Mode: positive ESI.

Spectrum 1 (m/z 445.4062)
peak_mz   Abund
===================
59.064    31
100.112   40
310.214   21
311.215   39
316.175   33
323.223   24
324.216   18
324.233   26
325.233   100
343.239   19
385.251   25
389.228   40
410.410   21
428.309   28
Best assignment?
Small ions: 100.112 C6H14N+. Formula: undetermined. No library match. tR 3.1 min.

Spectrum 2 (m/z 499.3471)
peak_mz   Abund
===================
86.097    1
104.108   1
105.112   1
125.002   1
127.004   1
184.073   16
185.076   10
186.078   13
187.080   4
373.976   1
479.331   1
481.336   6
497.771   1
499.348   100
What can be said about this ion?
Neutral losses: H2O to 481.336. Small ions: 104.108 C5H14NO+, 86.097 C5H12N+. Formula: undetermined. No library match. tR 1.5 min.

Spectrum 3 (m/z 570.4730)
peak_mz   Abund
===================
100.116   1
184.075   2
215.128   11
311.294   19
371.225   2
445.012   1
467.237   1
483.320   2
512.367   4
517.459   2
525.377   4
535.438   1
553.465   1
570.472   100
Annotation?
Formula candidates: C33H64NO6+ (34% of fragment height). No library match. tR 2.5 min.

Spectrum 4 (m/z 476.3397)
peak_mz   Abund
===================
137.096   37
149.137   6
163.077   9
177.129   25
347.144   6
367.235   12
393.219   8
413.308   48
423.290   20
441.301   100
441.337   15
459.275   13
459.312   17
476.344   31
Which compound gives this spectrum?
Likely formula C28H42O5 ([M+NH4]+, ion C28H46NO5+). Confidence 0.80. tR 3.2 min.
Fragment ions: 137.096: C9H13O+ | 177.129: C12H17O+ | 367.235: C20H33NO5+• | 413.308: C27H41O3+ loss of CH5NO2 | 423.290: C28H39O3+ loss of 2 H2O + NH3 | 441.301: C28H41O4+ loss of H2O + NH3 | 459.312: C28H43O5+ loss of NH3 | 476.344: C28H46NO5+ (precursor)

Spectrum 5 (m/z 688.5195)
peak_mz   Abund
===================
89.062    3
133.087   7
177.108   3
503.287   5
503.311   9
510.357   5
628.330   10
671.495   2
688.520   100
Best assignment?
Neutral losses: NH3 to 671.495. Small ions: 133.087 C6H13O3+. Formula: undetermined. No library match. tR 2.0 min.

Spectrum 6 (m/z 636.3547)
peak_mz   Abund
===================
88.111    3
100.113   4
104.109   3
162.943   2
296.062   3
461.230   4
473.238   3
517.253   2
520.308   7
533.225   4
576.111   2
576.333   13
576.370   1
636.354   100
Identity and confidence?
Neutral losses: C2H4O2 to 576.333. Small ions: 100.113 C6H14N+. Formula: undetermined. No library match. tR 2.9 min.

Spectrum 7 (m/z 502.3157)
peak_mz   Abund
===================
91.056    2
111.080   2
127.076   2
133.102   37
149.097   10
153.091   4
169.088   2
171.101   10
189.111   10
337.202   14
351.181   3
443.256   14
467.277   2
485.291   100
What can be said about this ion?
Neutral losses: NH3 to 485.291. Small ions: 133.102 C10H13+. Formula: undetermined. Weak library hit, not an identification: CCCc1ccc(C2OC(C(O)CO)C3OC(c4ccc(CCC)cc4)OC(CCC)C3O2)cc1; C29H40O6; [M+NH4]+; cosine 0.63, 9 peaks. tR 1.9 min.

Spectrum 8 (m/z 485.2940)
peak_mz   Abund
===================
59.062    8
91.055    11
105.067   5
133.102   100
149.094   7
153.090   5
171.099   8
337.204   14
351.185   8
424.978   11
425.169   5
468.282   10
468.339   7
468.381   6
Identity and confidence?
Small ions: 133.102 C10H13+, 91.055 C7H7+. Formula: undetermined. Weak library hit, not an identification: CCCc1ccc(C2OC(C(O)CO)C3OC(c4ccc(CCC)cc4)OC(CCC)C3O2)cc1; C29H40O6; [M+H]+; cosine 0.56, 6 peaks. tR 1.9 min.

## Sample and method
Source: Mus musculus
Study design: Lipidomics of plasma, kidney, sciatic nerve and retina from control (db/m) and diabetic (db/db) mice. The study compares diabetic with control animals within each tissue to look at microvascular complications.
Material: plasma
Health: control
Genotype: db/m
Enos background: +/+
Dataset: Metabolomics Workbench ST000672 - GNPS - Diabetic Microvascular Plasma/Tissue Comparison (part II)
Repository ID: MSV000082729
